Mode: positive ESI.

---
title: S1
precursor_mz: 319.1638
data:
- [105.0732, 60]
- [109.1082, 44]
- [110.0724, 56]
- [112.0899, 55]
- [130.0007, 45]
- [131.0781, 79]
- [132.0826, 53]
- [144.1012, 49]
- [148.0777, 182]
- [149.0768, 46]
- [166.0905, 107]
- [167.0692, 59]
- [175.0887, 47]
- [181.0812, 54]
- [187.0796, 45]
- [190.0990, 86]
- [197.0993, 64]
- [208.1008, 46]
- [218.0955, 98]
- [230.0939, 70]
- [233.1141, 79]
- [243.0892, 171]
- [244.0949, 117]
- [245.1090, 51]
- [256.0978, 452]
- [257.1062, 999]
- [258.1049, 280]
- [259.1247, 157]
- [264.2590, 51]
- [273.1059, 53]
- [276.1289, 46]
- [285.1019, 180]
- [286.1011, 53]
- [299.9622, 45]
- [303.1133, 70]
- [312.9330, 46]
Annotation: C17H23N2O4+; most likely C17H22N2O4 as [M+H]+. No structure assigned. A better scan would help confirm this. Estimated probability 0.73. Elutes at 4.1 min.
Fragment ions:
  257.1062 C15H15NO3+•
  256.0978 C15H14NO3+ (loss of C2H9NO)
  243.0892 C14H13NO3+•
  218.0955 C16H12N+ (loss of CH11NO4)
  144.1012 C7H14NO2+ (loss of C10H9NO2)

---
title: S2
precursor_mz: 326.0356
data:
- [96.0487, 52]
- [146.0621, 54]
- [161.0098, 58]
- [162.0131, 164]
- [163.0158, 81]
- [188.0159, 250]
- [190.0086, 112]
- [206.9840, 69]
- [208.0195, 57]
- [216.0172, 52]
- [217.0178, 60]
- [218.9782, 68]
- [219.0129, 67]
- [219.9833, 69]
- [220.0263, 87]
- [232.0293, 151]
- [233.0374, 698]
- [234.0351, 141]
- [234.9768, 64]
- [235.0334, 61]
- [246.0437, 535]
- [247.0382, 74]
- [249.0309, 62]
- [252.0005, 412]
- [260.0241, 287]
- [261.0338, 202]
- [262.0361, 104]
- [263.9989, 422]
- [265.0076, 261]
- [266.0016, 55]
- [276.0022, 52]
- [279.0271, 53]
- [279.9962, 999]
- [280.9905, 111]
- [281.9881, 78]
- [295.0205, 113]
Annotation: [M+H]+ of C11H11N5O3S2, probably Urothion, CSc1c(C(O)CO)sc2nc3nc(N)[nH]c(=O)c3nc12. Class: Pteridines and derivatives. Estimated probability 0.75. Elutes at 2.8 min.
Fragment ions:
  295.0205 C10H9N5O2S2+•
  279.9962 C9H6N5O2S2+ (loss of C2H6O)
  276.0022 C10H6N5OS2+ (loss of CH6O2)
  265.0076 C9H7N5OS2+•
  260.0241 C10H6N5O2S+ (loss of CH6OS)
  252.0005 C8H6N5OS2+ (loss of C3H6O2)
  246.0437 C10H8N5OS+ (loss of CH4O2S)
  232.0293 C9H6N5OS+ (loss of C2H6O2S)
  219.9833 C5H6N3O3S2+ (loss of C6H6N2)
  217.0178 C9H5N4OS+ (loss of C2H7NO2S)
  162.0131 C7H4N3S+ (loss of C4H8N2O3S)
Ranked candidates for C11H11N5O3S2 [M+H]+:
  Urothion, CSc1c(C(O)CO)sc2nc3nc(N)[nH]c(=O)c3nc12: 75%
  something else: 25%

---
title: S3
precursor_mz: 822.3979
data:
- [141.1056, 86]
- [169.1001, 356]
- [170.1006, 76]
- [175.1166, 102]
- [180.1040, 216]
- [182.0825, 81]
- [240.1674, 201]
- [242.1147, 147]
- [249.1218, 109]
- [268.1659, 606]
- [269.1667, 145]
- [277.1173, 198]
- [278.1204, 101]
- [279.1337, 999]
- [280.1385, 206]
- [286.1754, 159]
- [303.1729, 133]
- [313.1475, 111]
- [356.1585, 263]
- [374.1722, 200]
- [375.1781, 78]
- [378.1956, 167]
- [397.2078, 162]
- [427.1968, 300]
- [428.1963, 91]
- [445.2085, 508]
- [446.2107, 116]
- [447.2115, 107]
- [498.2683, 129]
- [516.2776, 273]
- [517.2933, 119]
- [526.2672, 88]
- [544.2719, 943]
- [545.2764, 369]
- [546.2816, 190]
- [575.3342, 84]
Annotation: C41H56N7O11+; most likely C41H55N7O11 as [M+H]+. No structure assigned. Estimated probability 0.85. Elutes at 3.9 min.
Fragment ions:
  278.1204 C7H16N7O5+
  268.1659 C13H22N3O3+
  240.1674 C7H22N5O4+
  182.0825 C9H12NO3+

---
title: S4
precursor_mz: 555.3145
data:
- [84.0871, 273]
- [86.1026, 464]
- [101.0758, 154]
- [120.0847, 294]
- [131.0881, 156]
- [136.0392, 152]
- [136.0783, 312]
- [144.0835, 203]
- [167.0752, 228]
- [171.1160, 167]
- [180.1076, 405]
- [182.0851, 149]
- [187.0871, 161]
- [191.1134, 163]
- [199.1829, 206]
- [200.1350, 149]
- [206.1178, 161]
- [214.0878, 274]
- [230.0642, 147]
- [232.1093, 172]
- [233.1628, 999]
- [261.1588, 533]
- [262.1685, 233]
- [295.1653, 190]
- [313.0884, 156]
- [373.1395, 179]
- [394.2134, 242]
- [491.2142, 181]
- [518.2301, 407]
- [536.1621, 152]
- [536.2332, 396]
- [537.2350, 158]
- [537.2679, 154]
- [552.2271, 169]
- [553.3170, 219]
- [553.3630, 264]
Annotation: Ion formula probably C30H43N4O6+. Elutes at 4.2 min.

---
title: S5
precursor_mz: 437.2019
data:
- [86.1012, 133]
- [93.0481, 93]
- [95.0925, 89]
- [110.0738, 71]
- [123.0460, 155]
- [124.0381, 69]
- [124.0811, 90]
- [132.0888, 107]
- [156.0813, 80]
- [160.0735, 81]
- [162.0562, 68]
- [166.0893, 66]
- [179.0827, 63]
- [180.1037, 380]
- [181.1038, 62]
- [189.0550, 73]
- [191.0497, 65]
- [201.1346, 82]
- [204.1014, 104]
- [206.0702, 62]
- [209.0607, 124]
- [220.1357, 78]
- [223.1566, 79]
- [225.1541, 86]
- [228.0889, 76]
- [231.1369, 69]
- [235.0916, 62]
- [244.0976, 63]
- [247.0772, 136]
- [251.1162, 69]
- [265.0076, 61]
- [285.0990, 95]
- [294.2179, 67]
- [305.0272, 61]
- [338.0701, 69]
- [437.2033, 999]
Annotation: The ion is C23H30N2NaO5+. Another ion of the same compound would help confirm this. Elutes at 3.9 min.

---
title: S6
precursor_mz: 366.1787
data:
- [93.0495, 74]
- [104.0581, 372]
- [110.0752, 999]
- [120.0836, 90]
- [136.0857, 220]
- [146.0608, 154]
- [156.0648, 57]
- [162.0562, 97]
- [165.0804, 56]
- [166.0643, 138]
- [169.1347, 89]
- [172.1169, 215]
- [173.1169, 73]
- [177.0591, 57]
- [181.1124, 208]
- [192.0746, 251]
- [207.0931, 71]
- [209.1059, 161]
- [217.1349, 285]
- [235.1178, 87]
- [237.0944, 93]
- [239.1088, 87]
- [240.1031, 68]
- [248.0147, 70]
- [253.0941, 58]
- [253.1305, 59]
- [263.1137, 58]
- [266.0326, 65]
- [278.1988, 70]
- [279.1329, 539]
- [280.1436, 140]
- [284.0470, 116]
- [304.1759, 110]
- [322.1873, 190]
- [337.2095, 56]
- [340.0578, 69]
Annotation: By mass alone: 169.1347 C9H17N2O+. Elutes at 3.2 min.

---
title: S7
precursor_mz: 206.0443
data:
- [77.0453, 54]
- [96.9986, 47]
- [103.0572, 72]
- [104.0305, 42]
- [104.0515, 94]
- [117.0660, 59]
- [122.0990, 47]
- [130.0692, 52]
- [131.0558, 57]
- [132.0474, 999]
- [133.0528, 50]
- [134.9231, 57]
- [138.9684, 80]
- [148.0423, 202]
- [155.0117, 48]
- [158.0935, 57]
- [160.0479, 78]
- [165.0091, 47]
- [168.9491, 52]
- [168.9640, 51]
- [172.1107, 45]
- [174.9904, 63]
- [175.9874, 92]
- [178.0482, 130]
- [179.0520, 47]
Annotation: The ion is C10H8NO4+. Much of the strong signal is not assigned to this ion. Elutes at 2.7 min.

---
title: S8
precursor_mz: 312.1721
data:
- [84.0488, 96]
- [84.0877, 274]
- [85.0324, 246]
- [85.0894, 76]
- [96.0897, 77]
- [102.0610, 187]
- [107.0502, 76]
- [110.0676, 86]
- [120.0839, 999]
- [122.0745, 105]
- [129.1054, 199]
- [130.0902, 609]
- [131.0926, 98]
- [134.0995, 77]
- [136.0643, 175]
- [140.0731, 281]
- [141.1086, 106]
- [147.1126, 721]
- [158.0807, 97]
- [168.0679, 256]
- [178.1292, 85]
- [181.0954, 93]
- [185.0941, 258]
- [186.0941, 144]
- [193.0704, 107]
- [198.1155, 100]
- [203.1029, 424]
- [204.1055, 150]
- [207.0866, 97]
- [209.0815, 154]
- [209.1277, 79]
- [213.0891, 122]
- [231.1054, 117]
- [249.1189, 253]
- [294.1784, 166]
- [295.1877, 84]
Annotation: By mass alone: 147.1126 C6H15N2O2+, 107.0502 C7H7O+. Elutes at 2.7 min.

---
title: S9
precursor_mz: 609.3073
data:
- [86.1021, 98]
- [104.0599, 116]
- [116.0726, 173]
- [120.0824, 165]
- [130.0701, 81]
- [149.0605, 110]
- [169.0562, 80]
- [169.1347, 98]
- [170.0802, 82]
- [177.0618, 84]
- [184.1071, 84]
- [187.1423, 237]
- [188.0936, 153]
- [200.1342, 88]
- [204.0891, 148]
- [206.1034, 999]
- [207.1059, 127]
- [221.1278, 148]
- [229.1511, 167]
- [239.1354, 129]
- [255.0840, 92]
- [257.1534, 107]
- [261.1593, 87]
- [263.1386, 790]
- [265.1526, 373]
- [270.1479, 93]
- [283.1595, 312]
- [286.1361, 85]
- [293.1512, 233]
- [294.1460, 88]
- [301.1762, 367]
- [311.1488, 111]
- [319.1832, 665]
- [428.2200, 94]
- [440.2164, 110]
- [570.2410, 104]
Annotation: C29H45N4O10+; most likely C29H44N4O10 as [M+H]+. No structure assigned. A better scan would help confirm this. Estimated probability 0.81. Elutes at 3.6 min.
Fragment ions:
  440.2164 C21H32N2O8+•
  319.1832 C21H23N2O+
  301.1762 C14H25N2O5+
  294.1460 C14H20N3O4+
  293.1512 C15H21N2O4+
  283.1595 C9H23N4O6+
  263.1386 C14H19N2O3+
  261.1593 C15H21N2O2+
  257.1534 C17H21O2+
  255.0840 C7H15N2O8+
  239.1354 C7H19N4O5+
  221.1278 C12H17N2O2+
  206.1034 C8H16NO5+
  204.0891 C11H12N2O2+•
  188.0936 C11H12N2O+•
  184.1071 C8H14N3O2+
  177.0618 C4H9N4O4+
  169.1347 C9H17N2O+
  149.0605 C9H9O2+

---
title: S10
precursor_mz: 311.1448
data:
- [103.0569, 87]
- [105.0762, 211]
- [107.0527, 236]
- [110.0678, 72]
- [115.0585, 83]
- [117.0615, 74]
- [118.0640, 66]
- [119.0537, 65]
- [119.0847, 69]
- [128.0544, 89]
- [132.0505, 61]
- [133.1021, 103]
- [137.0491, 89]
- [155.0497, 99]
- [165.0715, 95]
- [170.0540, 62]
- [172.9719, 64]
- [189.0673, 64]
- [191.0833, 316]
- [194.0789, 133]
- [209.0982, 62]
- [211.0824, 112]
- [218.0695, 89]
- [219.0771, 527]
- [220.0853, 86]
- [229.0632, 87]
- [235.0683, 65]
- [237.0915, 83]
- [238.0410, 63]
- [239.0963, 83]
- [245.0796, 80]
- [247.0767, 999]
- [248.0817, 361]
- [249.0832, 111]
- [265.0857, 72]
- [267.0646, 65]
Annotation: By mass alone: 133.1021 C10H13+. Elutes at 3.9 min.

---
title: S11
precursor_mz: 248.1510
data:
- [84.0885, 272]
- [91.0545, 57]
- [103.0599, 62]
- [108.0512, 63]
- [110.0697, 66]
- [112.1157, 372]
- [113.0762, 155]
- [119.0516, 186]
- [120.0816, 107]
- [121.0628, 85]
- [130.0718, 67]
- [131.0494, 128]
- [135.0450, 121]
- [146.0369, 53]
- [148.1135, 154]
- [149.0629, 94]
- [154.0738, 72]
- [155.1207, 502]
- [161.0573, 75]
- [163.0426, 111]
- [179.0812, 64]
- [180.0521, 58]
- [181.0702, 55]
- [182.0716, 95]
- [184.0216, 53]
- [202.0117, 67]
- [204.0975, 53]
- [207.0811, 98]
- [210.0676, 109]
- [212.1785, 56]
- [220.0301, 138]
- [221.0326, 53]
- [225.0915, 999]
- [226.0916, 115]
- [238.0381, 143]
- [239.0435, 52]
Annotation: Unassigned. Elutes at 3.2 min.

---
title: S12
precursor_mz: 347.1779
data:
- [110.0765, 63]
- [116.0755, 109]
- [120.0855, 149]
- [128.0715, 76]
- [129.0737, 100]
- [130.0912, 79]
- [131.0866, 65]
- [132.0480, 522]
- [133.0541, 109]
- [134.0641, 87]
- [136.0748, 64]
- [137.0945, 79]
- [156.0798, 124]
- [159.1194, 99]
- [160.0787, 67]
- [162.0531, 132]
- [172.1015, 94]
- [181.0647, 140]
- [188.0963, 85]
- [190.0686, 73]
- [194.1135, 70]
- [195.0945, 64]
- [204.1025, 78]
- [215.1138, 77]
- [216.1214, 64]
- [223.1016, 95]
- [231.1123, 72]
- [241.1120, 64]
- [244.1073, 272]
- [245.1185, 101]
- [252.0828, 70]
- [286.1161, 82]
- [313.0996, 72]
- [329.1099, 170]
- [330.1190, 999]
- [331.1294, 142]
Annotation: By mass alone: 131.0866 C10H11+, 128.0715 C6H10NO2+. Elutes at 3.0 min.

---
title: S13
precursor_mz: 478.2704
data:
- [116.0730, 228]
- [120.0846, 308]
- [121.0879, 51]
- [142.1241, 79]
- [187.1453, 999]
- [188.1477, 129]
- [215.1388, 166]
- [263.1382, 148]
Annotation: Ranked ion formulas (unconfirmed): C25H40N3O4S+, score 0.08. By mass alone: 142.1241 C8H16NO+. Elutes at 3.7 min.

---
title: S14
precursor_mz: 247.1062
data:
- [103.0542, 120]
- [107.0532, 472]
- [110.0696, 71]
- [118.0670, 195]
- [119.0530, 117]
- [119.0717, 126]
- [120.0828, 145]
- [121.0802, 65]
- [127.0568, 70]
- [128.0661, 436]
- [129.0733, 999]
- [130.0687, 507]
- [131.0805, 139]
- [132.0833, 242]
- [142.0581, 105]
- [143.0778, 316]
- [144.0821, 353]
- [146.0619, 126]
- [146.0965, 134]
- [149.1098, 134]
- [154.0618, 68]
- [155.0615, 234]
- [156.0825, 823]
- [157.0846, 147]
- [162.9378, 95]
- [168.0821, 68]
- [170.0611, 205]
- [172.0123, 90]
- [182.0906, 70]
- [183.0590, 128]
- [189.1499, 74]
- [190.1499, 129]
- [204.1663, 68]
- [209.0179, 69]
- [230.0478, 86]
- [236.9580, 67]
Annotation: C13H15N2O3+; most likely C13H14N2O3 as [M+H]+. No structure assigned. Much of the strong signal is not assigned to this ion. Elutes at 2.8 min.

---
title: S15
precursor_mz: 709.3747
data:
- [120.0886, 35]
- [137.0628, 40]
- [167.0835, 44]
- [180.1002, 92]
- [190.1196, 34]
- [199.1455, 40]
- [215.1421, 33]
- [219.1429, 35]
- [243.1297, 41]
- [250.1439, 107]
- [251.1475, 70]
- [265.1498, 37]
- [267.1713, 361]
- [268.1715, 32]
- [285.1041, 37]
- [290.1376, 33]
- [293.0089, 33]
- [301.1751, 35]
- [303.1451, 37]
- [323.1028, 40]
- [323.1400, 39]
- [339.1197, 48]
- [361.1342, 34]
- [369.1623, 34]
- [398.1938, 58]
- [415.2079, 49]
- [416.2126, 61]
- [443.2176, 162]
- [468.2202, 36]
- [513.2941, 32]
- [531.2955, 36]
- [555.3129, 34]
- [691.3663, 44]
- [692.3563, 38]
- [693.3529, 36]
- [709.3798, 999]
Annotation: Mass differences fit NH3 to 692.3563, H2O to 691.3663. Elutes at 3.9 min.

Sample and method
Species: Mus musculus
Mass spectrometer: maXis 4G
This injection: extract: methanol-water (7:3); treatment: vehicle; material: feces; time: time point 2
Study: Bile acids gavage experiment
Accession: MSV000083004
